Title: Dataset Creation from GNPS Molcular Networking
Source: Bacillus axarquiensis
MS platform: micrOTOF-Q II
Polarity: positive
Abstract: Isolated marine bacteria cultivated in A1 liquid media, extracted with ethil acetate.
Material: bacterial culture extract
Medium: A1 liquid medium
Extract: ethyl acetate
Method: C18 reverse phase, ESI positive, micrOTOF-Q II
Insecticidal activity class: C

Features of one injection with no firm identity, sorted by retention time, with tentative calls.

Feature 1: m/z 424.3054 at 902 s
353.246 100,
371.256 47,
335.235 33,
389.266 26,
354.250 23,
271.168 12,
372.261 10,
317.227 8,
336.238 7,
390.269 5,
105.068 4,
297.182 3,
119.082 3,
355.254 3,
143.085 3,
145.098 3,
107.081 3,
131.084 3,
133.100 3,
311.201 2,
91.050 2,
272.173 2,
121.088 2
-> [M+NH4]+ of C24H38O5; probably 7-Ketodeoxycholic acid, CC(CCC(=O)O)C1CCC2C3C(=O)CC4CC(O)CCC4(C)C3CC(O)C12C or a near isomer. Likely class: Steroids and steroid derivatives.
Structure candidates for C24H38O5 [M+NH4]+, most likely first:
  7-Ketodeoxycholic acid, CC(CCC(=O)O)C1CCC2C3C(=O)CC4CC(O)CCC4(C)C3CC(O)C12C, p=47%
  not listed, p=53%
Assigned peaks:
  m/z 105.068 C8H9+
  m/z 335.235 C24H31O+ (H11NO4 lost)
  m/z 353.246 C24H33O2+ (H9NO3 lost)
  m/z 371.256 C24H35O3+ (2 H2O + NH3 lost)
  m/z 389.266 C24H37O4+ (H2O + NH3 lost)

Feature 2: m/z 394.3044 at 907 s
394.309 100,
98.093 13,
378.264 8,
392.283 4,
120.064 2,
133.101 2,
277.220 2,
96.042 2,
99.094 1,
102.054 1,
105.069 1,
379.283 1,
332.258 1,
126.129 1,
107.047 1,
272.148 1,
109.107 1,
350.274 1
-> By mass alone: 126.129 C8H16N+, 120.064 C4H10NO3+, 102.054 C4H8NO2+.

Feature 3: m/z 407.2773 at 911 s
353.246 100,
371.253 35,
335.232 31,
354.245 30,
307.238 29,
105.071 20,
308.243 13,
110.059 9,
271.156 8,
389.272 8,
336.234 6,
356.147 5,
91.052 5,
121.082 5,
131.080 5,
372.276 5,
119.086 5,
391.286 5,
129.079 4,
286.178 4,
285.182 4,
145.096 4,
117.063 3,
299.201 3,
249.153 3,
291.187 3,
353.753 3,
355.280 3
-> [M+H]+ of C24H38O5; best candidate, uncertain: 3-alpha-7-beta-12-keto, CC(CCC(=O)O)C1CCC2C3C(O)CC4CC(O)CCC4(C)C3CC(=O)C12C. Likely class: Steroids and steroid derivatives.
Structure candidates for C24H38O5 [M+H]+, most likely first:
  3-alpha-7-beta-12-keto, CC(CCC(=O)O)C1CCC2C3C(O)CC4CC(O)CCC4(C)C3CC(=O)C12C, p=50%
  3alpha,12beta-Dihydroxy-11-oxo-5beta-cholan-24-oic Acid, CC(CCC(=O)O)C1CCC2C3CCC4CC(O)CCC4(C)C3C(=O)C(O)C12C, p=4%
  3alpha,9alpha-Dihydroxy-11-oxo-5beta-cholan-24-oic Acid, CC(CCC(=O)O)C1CCC2C3CCC4CC(O)CCC4(C)C3(O)C(=O)CC12C, p=3%
  CC(CCC(=O)O)C1CCC2C3C(O)C(=O)C4CC(O)CCC4(C)C3CCC12C, p=3%
  not listed, p=40%
Assigned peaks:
  m/z 105.071 C8H9+
  m/z 119.086 C9H11+
  m/z 307.238 C23H31+
  m/z 335.232 C24H31O+ (H8O4 lost)
  m/z 353.246 C24H33O2+ (3 H2O lost)
  m/z 371.253 C24H35O3+ (2 H2O lost)

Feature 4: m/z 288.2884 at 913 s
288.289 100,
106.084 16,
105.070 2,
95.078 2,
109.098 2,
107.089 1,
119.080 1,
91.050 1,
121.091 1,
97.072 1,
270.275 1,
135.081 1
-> Ion formula C17H38NO2+; adduct and structure open.
Structure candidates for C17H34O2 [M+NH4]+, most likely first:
  Methyl hexadecanoate, CCCCCCCCCCCCCCCC(=O)OC, p=30%
  FA 17:0, CCCCCCCCCCCCCCCCC(=O)O, p=6%
  not listed, p=64%
Assigned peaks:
  m/z 106.084 C4H12NO2+
  m/z 288.289 precursor

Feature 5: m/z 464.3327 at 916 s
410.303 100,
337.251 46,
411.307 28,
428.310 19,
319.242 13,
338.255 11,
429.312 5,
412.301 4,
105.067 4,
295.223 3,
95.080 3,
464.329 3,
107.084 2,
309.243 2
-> Likely formula C27H45NO5 ([M+H]+, ion C27H46NO5+). Likely class: Steroids and steroid derivatives.
Structure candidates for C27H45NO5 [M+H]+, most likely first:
  CC(=O)CNC(=O)CCC(C)C1CCC2C3C(O)CC4CC(O)CCC4(C)C3CC(O)C12C, p=18%
  not listed, p=82%
Assigned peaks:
  m/z 319.242 C24H31+
  m/z 337.251 C24H33O+
  m/z 410.303 C27H40NO2+ (3 H2O lost)
  m/z 412.301 C23H42NO5+ (C4H4 lost)
  m/z 428.310 C27H42NO3+ (2 H2O lost)

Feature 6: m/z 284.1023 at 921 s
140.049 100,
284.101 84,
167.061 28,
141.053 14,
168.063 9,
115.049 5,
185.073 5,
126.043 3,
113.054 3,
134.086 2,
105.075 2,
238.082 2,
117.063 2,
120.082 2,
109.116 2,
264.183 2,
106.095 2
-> [M+H]+ of C15H13N3O3; best candidate, uncertain: 2-(9H-pyrido[3,4-b]indole-3-carbonylamino)propanoic acid, CC(NC(=O)c1cc2c(cn1)[nH]c1ccccc12)C(=O)O. A better scan would help confirm this.
Structure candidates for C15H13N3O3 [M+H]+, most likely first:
  2-(9H-pyrido[3,4-b]indole-3-carbonylamino)propanoic acid, CC(NC(=O)c1cc2c(cn1)[nH]c1ccccc12)C(=O)O, p=57%
  CC(NC(=O)c1nccc2c1[nH]c1ccccc12)C(=O)O (in silico), p=4%
  not listed, p=39%
Assigned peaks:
  m/z 115.049 C4H7N2O2+
  m/z 140.049 C10H6N+
  m/z 167.061 C11H7N2+
  m/z 284.101 precursor

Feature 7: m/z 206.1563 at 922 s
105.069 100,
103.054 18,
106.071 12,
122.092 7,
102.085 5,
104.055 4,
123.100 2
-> Ranked ion formulas (unconfirmed): C10H24NOS+ (44% of fragment height).

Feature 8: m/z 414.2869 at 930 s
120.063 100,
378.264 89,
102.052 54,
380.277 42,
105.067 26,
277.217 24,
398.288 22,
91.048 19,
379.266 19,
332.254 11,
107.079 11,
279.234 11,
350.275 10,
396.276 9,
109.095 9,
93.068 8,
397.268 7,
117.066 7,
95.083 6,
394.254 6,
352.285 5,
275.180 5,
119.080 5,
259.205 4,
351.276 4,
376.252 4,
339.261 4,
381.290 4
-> Likely formula C22H39NO6 ([M+H]+, ion C22H40NO6+).
Assigned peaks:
  m/z 93.068 C7H9+
  m/z 120.063 C4H10NO3+
  m/z 277.217 C18H29O2+
  m/z 352.285 C21H38NO3+ (CH2O3 lost)
  m/z 378.264 C22H36NO4+ (2 H2O lost)
  m/z 396.276 C22H38NO5+ (H2O lost)

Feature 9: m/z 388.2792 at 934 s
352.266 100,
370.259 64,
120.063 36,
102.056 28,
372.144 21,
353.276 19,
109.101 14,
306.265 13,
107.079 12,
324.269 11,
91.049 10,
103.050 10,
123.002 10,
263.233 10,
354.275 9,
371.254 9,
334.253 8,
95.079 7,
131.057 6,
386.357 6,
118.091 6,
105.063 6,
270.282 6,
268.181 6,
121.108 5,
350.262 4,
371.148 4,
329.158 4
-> By mass alone: 120.063 C4H10NO3+, 107.079 C3H11N2O2+, 102.056 C4H8NO2+.

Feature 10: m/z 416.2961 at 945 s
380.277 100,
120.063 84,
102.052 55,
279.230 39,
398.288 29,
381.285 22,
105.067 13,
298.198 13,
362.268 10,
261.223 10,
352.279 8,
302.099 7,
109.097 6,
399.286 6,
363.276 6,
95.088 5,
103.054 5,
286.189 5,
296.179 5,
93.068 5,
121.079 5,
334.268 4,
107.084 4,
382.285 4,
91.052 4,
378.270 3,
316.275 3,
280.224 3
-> Likely formula C22H41NO6 ([M+H]+, ion C22H42NO6+).
Assigned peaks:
  m/z 93.068 C7H9+
  m/z 107.084 C8H11+
  m/z 279.230 C18H31O2+
  m/z 298.198 C16H28NO4+
  m/z 352.279 C21H38NO3+ (CH2O2 + H2O lost)
  m/z 362.268 C22H36NO3+ (3 H2O lost)
  m/z 380.277 C22H38NO4+ (2 H2O lost)
  m/z 398.288 C22H40NO5+ (H2O lost)

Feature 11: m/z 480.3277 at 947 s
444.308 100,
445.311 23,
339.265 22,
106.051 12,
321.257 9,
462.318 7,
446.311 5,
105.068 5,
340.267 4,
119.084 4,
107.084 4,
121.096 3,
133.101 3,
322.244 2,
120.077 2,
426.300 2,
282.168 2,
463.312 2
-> [M+H]+ of C27H45NO6; probably Ser-DCA, CC(CCC(=O)NC(CO)C(=O)O)C1CCC2C3CCC4CC(O)CCC4(C)C3CC(O)C12C or a near isomer. Likely class: Steroids and steroid derivatives.
Assigned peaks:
  m/z 105.068 C8H9+
  m/z 106.051 C3H8NO3+
  m/z 321.257 C24H33+
  m/z 339.265 C24H35O+
  m/z 444.308 C27H42NO4+ (2 H2O lost)
  m/z 462.318 C27H44NO5+ (H2O lost)

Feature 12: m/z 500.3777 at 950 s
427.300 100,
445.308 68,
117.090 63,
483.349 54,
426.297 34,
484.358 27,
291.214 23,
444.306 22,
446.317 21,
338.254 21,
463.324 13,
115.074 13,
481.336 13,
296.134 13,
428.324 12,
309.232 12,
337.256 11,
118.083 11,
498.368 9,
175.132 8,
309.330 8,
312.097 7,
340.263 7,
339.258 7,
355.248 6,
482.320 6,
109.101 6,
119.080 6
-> Mass differences fit NH3 to 483.349. By mass alone: 109.101 C8H13+.

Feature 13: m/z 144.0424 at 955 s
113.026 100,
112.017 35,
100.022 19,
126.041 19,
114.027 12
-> Mass differences fit CH4O to 112.017. Ranked ion formulas (unconfirmed): C9H6NO+ (57% of fragment height).

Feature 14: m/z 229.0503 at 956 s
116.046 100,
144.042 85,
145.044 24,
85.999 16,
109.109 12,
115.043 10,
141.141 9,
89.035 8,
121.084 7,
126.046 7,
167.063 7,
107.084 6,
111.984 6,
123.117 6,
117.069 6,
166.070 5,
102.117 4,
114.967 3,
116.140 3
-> Unassigned.

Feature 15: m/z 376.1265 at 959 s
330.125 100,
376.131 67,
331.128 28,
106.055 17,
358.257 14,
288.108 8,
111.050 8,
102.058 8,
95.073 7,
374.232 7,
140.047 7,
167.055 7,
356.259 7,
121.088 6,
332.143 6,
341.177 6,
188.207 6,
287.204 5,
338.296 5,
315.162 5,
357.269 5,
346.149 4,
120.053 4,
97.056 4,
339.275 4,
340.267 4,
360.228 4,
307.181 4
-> Likely formula C21H17N3O4 ([M+H]+, ion C21H18N3O4+). A better scan would help confirm this.
Structure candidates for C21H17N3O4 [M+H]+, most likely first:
  O=C(NC(Cc1ccc(O)cc1)C(=O)O)c1cc2c(cn1)[nH]c1ccccc12, p=14%
  O=C(NC(Cc1ccc(O)cc1)C(=O)O)c1nccc2c1[nH]c1ccccc12 (in silico), p=8%
  not listed, p=78%
Assigned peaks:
  m/z 140.047 C10H6N+
  m/z 330.125 C20H16N3O2+ (CH2O2 lost)
  m/z 376.131 precursor

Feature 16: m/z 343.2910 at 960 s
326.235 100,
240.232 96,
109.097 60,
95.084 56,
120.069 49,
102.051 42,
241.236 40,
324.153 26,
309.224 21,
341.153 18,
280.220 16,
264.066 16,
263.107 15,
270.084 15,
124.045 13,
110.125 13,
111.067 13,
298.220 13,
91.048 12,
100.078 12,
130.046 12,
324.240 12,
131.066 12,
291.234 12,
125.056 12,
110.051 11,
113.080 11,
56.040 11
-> Best ion formula, uncertain: C19H39N2O3+. A better scan would help confirm this. Some main peaks are unassigned, so the spectrum may be mixed.

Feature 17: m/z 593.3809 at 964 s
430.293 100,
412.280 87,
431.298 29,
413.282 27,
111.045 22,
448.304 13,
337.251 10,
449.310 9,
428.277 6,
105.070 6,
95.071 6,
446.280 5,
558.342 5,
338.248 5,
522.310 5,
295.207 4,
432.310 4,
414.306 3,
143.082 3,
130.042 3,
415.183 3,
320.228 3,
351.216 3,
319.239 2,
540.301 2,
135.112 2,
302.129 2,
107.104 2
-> Best ion formula, uncertain: C32H53N2O8+.
Assigned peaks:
  m/z 105.070 C8H9+
  m/z 111.045 C6H7O2+
  m/z 412.280 C26H38NO3+
  m/z 428.277 C26H38NO4+
  m/z 430.293 C26H40NO4+
  m/z 448.304 C26H42NO5+
  m/z 558.342 C32H48NO7+ (H2O + NH3 lost)

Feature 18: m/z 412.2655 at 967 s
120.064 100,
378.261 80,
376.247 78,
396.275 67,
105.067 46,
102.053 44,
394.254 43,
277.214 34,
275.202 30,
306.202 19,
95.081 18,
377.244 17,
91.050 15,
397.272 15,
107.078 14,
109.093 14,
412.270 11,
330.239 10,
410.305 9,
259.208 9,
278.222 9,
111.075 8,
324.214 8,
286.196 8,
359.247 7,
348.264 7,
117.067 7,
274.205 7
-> Best ion formula, uncertain: C22H38NO6+.
Assigned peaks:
  m/z 102.053 C4H8NO2+
  m/z 120.064 C4H10NO3+
  m/z 275.202 C18H27O2+
  m/z 277.214 C18H29O2+
  m/z 324.214 C18H30NO4+ (C4H8O2 lost)
  m/z 376.247 C22H34NO4+ (2 H2O lost)
  m/z 394.254 C22H36NO5+ (H2O lost)
  m/z 412.270 precursor

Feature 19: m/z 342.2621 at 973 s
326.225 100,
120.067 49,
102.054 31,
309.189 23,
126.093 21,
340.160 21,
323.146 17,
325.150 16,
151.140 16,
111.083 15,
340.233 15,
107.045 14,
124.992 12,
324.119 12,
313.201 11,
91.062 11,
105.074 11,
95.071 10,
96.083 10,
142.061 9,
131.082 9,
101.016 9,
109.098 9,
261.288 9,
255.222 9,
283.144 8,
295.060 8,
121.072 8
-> Best ion formula, uncertain: C19H36NO4+. A better scan would help confirm this. Some main peaks are unassigned, so the spectrum may be mixed.
